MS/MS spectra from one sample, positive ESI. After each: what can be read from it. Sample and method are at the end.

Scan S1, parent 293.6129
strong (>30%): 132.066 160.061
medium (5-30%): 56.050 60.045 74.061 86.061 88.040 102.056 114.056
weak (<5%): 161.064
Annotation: Formula: undetermined. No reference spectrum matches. RT = 0.9 min

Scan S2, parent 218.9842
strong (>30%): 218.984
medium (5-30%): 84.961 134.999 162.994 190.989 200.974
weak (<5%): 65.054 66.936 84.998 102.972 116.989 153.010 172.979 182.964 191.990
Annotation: Reads as calcium adduct ion (CaC8H5NO4+). This scan alone may not settle the call. Estimated probability 0.85. RT = 0.7 min

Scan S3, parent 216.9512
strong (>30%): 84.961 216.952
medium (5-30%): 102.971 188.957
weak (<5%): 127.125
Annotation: Reads as calcium adduct ion (CaCH5O10+). Estimated probability 0.59. RT = 0.7 min

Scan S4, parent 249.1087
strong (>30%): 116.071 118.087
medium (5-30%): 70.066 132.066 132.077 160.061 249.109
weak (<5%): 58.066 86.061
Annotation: [M+H]+ of C9H16N2O6; best candidate, uncertain: 2-[2-[bis(carboxymethyl)amino]ethyl-methylamino]acetic acid, CN(CCN(CC(=O)O)CC(=O)O)CC(=O)O. Likely class: Carboxylic acids and derivatives. Estimated probability 0.62. RT = 0.8 min.
Structure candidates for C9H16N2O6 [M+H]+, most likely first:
- 2-[2-[bis(carboxymethyl)amino]ethyl-methylamino]acetic acid, CN(CCN(CC(=O)O)CC(=O)O)CC(=O)O, p=62%
- CC(NCCN(CC(=O)O)CC(=O)O)C(=O)O (in silico), p=3%
- not listed, p=35%

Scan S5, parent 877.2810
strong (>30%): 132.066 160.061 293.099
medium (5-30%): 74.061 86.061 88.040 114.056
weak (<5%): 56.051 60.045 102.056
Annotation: Formula: undetermined. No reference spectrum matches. RT = 0.9 min

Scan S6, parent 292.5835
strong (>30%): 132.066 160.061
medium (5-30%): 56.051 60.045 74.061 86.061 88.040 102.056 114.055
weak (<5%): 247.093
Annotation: Formula: undetermined. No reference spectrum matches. RT = 1.0 min

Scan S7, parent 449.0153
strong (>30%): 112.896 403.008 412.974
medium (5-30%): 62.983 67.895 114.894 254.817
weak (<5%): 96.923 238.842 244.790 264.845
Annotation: Likely inorganic or metal-containing ion. Estimated probability 0.80. RT = 0.8 min

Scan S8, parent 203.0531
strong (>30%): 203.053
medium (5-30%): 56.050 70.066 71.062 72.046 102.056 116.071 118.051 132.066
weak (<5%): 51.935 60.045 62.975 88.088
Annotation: Formula: undetermined. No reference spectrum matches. RT = 1.0 min

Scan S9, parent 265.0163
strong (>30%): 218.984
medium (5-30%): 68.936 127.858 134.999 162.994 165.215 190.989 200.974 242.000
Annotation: Likely metal adduct ion. Estimated probability 0.66. RT = 0.7 min

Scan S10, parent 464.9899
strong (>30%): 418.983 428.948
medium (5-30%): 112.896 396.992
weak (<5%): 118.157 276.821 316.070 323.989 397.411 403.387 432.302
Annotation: Likely inorganic or metal-containing ion. Estimated probability 0.80. RT = 0.8 min

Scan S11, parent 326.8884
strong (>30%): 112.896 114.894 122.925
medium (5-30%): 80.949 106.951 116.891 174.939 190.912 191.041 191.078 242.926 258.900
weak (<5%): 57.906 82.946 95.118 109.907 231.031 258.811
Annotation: Likely inorganic or metal-containing ion. Estimated probability 0.80. RT = 0.8 min

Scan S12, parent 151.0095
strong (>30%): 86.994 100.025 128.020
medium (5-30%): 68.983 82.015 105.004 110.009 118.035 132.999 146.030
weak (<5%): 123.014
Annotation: Reads as magnesium adduct ion (MgC3H6NO3Na+). Estimated probability 0.81. RT = 0.7 min

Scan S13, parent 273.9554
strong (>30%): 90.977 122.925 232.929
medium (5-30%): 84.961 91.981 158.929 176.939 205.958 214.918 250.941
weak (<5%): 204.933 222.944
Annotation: Likely inorganic or metal-containing ion. Estimated probability 0.80. RT = 0.7 min

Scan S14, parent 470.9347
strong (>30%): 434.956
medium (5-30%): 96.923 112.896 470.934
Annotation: Likely inorganic or metal-containing ion. Estimated probability 0.80. RT = 0.8 min

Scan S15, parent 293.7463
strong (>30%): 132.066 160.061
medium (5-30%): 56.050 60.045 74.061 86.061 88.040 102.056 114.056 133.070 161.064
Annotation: Formula: undetermined. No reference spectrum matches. RT = 0.9 min

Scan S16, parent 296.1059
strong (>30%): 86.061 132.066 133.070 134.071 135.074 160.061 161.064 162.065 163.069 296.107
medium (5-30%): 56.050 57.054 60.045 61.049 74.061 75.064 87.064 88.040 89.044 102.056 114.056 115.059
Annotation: Formula: undetermined. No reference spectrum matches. RT = 0.9 min

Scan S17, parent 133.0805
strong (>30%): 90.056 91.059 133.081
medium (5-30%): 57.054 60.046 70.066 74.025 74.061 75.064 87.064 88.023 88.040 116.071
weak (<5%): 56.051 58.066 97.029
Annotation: Composition C4H10N3O2+; not identified further. What was isolated is the M+1 isotope of that ion. RT = 0.9 min

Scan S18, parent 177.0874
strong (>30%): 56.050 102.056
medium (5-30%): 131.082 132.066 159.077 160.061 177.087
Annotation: Neutral losses: NH3 to 160.061, CH3NO to 132.066, CH2O2 to 131.082, C2H5NO2 to 102.056. [M+H]+ of C6H12N2O4, probably Ethylenediaminediacetic acid, O=C(O)CNCCNCC(=O)O. Likely class: Carboxylic acids and derivatives. Estimated probability 0.71. RT = 0.9 min.
Structure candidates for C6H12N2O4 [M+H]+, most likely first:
- Ethylenediaminediacetic acid, O=C(O)CNCCNCC(=O)O, p=71%
- 2-[2-aminoethyl(carboxymethyl)amino]acetic acid, NCCN(CC(=O)O)CC(=O)O, p=11%
- not listed, p=18%

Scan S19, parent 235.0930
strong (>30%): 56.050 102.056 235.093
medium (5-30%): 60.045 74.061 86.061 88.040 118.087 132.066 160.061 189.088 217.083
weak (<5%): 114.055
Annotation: Neutral losses: H2O to 217.083, CH2O2 to 189.088, C2H5NO2 to 160.061. [M+H]+ of C8H14N2O6, probably Ethylenediaminetriacetic acid, O=C(O)CNCCN(CC(=O)O)CC(=O)O. Estimated probability 0.70. RT = 0.8 min.
Structure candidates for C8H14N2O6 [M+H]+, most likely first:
- Ethylenediaminetriacetic acid, O=C(O)CNCCN(CC(=O)O)CC(=O)O, p=70%
- not listed, p=30%

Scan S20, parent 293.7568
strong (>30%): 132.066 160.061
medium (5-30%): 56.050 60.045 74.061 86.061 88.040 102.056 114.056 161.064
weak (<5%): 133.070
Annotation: Formula: undetermined. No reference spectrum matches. RT = 0.9 min

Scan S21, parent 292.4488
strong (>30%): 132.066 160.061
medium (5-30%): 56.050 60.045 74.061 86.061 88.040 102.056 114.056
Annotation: Formula: undetermined. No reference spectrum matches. RT = 1.0 min

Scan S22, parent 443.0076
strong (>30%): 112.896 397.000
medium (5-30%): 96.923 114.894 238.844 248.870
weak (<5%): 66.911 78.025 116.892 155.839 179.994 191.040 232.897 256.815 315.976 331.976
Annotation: Likely inorganic or metal-containing ion. Estimated probability 0.80. RT = 0.8 min

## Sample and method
Source: Mus musculus domesticus
Acquired on: Q Exactive
Study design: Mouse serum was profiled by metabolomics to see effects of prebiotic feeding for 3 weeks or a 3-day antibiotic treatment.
Material: serum
Study: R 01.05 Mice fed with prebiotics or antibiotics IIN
